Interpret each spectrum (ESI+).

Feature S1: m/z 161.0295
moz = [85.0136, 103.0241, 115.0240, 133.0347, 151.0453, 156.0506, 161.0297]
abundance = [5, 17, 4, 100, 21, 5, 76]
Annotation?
Reads as magnesium adduct ion (MgC4H9O5+). Retention 16 s.

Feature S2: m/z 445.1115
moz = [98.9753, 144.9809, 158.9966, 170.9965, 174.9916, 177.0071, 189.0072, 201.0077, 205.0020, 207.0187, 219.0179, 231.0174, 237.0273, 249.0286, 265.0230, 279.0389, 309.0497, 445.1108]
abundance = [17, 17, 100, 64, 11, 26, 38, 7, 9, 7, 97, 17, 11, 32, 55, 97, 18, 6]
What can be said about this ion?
Reads as metal adduct ion. Retention 16 s.

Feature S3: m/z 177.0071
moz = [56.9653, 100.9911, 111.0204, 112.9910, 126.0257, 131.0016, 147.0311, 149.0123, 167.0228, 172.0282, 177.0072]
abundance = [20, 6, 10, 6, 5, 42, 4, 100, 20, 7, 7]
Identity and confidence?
Reads as calcium adduct ion (CaC4H9O5+). Retention 16 s.

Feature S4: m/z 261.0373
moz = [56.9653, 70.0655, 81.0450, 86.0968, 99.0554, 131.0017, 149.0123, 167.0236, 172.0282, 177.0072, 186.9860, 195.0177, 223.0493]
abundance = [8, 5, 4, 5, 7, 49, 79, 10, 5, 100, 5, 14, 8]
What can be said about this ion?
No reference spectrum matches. Formula: undetermined. Low-mass fragments fit 99.0554 C4H7N2O+, 70.0655 C4H8N+. Retention 16 s.

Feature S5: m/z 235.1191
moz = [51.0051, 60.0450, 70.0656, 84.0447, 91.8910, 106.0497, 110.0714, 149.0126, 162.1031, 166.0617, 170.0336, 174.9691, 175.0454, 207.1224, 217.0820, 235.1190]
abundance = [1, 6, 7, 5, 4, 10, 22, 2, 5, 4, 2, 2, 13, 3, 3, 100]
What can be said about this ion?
Assigned ions: 166.0617 C7H8N3O2+, 162.1031 C9H12N3+, 110.0714 C5H8N3+, 84.0447 C4H6NO+, 70.0656 C4H8N+, 60.0450 C2H6NO+. Likely Cyclo(his-pro), O=C1C(Cc2cnc[nH]2)N=C(O)C2CCCN12 (C11H14N4O2, [M+H]+). Likely class: Carboxylic acids and derivatives. Retention 18 s.
Chance of each structure for C11H14N4O2 [M+H]+: 0.80 Cyclo(his-pro), O=C1C(Cc2cnc[nH]2)N=C(O)C2CCCN12 | 0.20 something else

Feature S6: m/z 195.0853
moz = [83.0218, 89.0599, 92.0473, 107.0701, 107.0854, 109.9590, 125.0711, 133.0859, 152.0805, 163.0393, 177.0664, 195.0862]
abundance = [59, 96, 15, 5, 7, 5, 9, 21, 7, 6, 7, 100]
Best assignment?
Fragments: 152.0805 C5H11N3NaO+, 125.0711 C6H9N2O+, 92.0473 C4H7NNa+, 89.0599 C4H9O2+. C6H12N4NaO2+; most likely C6H12N4O2 as [M+Na]+. No structure assigned. Retention 23 s.
Chance of each structure for C6H12N4O2 [M+Na]+: 0.16 NC(=O)NC1CCCN1C(N)=O (in silico) | 0.10 Crotonylidene diurea, CC1CC(NC(N)=O)NC(=O)N1 | 0.74 something else

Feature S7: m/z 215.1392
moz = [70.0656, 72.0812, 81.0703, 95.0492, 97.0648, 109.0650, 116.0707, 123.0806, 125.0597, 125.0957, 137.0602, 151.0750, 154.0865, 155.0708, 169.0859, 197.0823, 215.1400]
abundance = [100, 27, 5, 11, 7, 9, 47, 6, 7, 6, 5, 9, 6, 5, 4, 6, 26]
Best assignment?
Fragment formulas: 151.0750 C9H11O2+, 116.0707 C5H10NO2+, 109.0650 C7H9O+, 95.0492 C6H7O+, 72.0812 C4H10N+, 70.0656 C4H8N+. C10H19N2O3+; most likely C10H18N2O3 as [M+H]+. No structure assigned. Likely class: Carboxylic acids and derivatives. Retention 24 s.
Chance of each structure for C10H18N2O3 [M+H]+: 0.11 H-Pro-Val-OH, CC(C)C(NC(=O)C1CCCN1)C(=O)O | 0.89 something else

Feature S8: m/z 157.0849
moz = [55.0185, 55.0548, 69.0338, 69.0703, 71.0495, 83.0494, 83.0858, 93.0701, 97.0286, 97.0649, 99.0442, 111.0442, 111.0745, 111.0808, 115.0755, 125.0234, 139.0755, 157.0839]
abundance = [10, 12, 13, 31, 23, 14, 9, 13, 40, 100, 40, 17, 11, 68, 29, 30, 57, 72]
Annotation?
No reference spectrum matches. Formula: undetermined. Neutral losses: H2O to 139.0755, C2H2O to 115.0755, C2H6O to 111.0442, C2H4O2 to 97.0649. Low-mass fragments fit 139.0755 C8H11O2+, 115.0755 C6H11O2+, 111.0808 C7H11O+, 99.0442 C5H7O2+, 97.0649 C6H9O+, 97.0286 C5H5O2+, 71.0495 C4H7O+, 69.0703 C5H9+. Retention 25 s.

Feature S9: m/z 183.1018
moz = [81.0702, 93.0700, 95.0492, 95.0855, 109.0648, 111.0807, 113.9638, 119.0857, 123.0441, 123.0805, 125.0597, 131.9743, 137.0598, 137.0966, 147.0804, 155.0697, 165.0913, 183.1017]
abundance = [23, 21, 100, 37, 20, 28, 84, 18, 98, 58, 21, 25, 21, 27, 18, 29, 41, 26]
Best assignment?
Main product ions: 123.0805 C8H11O+, 123.0441 C7H7O2+, 95.0492 C6H7O+. C10H15O3+; most likely C10H14O3 as [M+H]+. No structure assigned. Retention 26 s.

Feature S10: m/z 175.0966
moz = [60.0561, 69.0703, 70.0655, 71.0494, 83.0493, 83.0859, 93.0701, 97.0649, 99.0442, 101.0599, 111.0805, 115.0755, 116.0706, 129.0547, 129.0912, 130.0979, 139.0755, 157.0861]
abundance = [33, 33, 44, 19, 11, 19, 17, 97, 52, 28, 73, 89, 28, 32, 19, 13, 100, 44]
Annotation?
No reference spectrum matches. Formula: undetermined. Neutral losses: H2O to 157.0861, 2 H2O to 139.0755, C2H4O2 to 115.0755, CH2O2 + H2O to 111.0805. Low-mass fragments fit 157.0861 C8H13O3+, 129.0547 C6H9O3+, 115.0755 C6H11O2+, 111.0805 C7H11O+, 99.0442 C5H7O2+, 97.0649 C6H9O+, 70.0655 C4H8N+, 69.0703 C5H9+. Possible markers: 70.0655 (proline immonium). Retention 26 s.

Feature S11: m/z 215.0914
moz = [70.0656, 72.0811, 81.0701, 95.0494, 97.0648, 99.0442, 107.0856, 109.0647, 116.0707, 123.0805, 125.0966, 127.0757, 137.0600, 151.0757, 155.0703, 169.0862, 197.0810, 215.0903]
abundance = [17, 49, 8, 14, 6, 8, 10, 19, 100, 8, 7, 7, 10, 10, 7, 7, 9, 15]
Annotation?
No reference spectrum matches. Formula: undetermined. Neutral losses: CH2O2 + H2O to 151.0757. Low-mass fragments fit 151.0757 C9H11O2+, 137.0600 C8H9O2+, 109.0647 C7H9O+, 107.0856 C8H11+, 99.0442 C5H7O2+, 95.0494 C6H7O+, 72.0811 C4H10N+, 70.0656 C4H8N+. Possible markers: 70.0656 (proline immonium). Retention 27 s.

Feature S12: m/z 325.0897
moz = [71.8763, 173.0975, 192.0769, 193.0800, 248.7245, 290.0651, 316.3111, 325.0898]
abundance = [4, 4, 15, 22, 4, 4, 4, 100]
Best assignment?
Composition C13H18NaO8+; not identified further. Another ion of the same compound would help confirm this. Retention 27 s.

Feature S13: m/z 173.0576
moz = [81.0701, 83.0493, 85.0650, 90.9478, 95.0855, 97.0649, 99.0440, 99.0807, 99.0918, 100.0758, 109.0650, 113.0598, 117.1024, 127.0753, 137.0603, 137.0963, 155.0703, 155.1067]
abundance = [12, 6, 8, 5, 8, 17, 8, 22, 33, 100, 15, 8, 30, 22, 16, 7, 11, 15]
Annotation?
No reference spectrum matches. Formula: undetermined. Low-mass fragments fit 137.0603 C8H9O2+, 109.0650 C7H9O+, 99.0440 C5H7O2+, 97.0649 C6H9O+, 85.0650 C5H9O+, 83.0493 C5H7O+, 81.0701 C6H9+. Retention 34 s.

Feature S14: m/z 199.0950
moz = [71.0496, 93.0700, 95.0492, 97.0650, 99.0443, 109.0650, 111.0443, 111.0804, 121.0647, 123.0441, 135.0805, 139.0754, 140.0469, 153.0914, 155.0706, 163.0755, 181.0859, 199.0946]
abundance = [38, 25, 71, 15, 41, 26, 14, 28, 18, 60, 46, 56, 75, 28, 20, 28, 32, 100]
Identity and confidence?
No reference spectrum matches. Formula: undetermined. Low-mass fragments fit 153.0914 C9H13O2+, 135.0805 C9H11O+, 123.0441 C7H7O2+, 111.0804 C7H11O+, 109.0650 C7H9O+, 99.0443 C5H7O2+, 95.0492 C6H7O+, 71.0496 C4H7O+. Retention 40 s.

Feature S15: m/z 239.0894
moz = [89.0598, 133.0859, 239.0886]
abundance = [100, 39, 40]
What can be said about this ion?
C10H16NaO5+; most likely C10H16O5 as [M+Na]+. No structure assigned. A better scan would help confirm this. Retention 41 s.

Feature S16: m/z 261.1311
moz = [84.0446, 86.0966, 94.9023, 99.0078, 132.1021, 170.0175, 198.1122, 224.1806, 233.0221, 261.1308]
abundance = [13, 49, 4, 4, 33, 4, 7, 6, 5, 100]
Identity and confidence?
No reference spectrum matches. Formula: undetermined. Low-mass fragments fit 132.1021 C6H14NO2+, 86.0966 C5H12N+, 84.0446 C4H6NO+. Possible markers: 86.0966 (leucine or isoleucine immonium), 84.0446 (glutamate or glutamine fragment). Retention 51 s.

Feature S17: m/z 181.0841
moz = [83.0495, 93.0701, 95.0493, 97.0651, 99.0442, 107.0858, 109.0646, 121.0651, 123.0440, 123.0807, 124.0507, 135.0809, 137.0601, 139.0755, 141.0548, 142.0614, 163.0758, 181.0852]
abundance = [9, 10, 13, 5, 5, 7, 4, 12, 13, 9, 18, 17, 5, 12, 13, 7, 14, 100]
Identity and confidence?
Fragment formulas: 163.0758 C10H11O2+, 141.0548 C7H9O3+, 135.0809 C9H11O+, 95.0493 C6H7O+. Tentative composition C10H13O3+. Retention 55 s.

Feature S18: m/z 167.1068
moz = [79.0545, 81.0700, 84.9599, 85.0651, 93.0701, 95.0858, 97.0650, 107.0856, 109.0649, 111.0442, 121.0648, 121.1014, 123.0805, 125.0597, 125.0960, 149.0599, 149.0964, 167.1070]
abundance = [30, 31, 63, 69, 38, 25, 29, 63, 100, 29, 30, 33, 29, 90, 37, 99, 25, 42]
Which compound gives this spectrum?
Assigned ions: 125.0597 C7H9O2+, 109.0649 C7H9O+, 107.0856 C8H11+, 85.0651 C5H9O+. C10H15O2+; most likely C10H14O2 as [M+H]+. No structure assigned. Retention 56 s.

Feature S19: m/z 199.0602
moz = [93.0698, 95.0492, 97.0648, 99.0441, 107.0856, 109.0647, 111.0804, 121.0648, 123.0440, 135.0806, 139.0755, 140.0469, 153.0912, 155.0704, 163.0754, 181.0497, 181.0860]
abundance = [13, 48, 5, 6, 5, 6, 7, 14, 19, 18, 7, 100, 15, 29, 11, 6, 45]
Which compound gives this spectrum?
Peaks explained: 155.0704 C8H11O3+, 123.0440 C7H7O2+, 121.0648 C8H9O+, 111.0804 C7H11O+, 95.0492 C6H7O+, 93.0698 C7H9+. Tentatively Syringic acid, COc1cc(C(=O)O)cc(OC)c1O or a related isomer (C9H10O5, [M+H]+). Likely class: Benzene and substituted derivatives. Retention 59 s.
Chance of each structure for C9H10O5 [M+H]+: 0.44 Syringic acid, COc1cc(C(=O)O)cc(OC)c1O | 0.11 3-Hydroxy-4,5-dimethoxybenzoic acid, COc1cc(C(=O)O)cc(O)c1OC | 0.45 something else

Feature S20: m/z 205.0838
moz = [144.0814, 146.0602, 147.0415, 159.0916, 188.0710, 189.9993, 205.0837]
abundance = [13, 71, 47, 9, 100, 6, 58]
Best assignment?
Composition C10H14NaO3+; not identified further. Another ion of the same compound would help confirm this. Some main peaks are unassigned, so the spectrum may be mixed. Retention 65 s.

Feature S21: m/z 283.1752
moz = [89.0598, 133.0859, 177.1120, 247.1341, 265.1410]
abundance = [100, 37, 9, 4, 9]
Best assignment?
Fragments: 177.1120 C8H17O4+, 133.0859 C6H13O3+, 89.0598 C4H9O2+. Likely Hexaethylene glycol, OCCOCCOCCOCCOCCOCCO (C12H26O7, [M+H]+). Likely class: Organooxygen compounds. Retention 76 s.
Chance of each structure for C12H26O7 [M+H]+: 0.81 Hexaethylene glycol, OCCOCCOCCOCCOCCOCCO | 0.19 something else

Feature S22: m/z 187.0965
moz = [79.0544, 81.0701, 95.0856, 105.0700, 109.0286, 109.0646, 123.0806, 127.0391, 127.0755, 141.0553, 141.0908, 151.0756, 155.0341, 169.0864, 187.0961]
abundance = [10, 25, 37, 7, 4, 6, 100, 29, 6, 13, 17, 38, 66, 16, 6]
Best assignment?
Fragments: 151.0756 C9H11O2+, 123.0806 C8H11O+, 95.0856 C7H11+. C9H15O4+; most likely C9H14O4 as [M+H]+. No structure assigned. Retention 91 s.

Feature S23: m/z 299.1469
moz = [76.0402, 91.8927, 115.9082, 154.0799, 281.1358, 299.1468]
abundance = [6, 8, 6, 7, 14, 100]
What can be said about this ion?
Composition C13H24NaO6+; not identified further. A better scan would help confirm this. Retention 101 s.

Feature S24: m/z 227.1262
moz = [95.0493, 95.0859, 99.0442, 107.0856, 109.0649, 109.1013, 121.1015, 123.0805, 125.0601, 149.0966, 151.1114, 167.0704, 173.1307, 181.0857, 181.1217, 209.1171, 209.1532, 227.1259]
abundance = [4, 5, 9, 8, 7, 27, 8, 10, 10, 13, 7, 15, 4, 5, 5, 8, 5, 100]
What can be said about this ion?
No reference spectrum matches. Formula: undetermined. Neutral losses: CH2O2 to 181.1217. Low-mass fragments fit 125.0601 C7H9O2+, 123.0805 C8H11O+, 121.1015 C9H13+, 109.1013 C8H13+, 109.0649 C7H9O+, 107.0856 C8H11+, 99.0442 C5H7O2+, 95.0859 C7H11+. Retention 107 s.

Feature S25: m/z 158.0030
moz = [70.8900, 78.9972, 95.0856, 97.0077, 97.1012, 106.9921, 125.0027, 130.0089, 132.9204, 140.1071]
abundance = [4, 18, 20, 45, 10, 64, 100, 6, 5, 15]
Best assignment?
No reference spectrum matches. Formula: undetermined. Retention 112 s.

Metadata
Organism or sample type: Homo sapiens
Instrument: Q Exactive
Study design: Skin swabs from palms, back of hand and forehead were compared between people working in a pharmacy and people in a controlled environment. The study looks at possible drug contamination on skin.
Run details: material: skin swab
Project: Pharm vs Control Skin study
